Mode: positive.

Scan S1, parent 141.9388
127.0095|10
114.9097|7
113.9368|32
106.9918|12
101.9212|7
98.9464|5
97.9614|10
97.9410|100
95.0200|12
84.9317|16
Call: Reads as inorganic or metal-containing ion. (p = 0.65). RT 0.6 min.

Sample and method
MS platform: maXis
Run type: blank
Project: 20200205 FecalKit LCMS Evaluation
MassIVE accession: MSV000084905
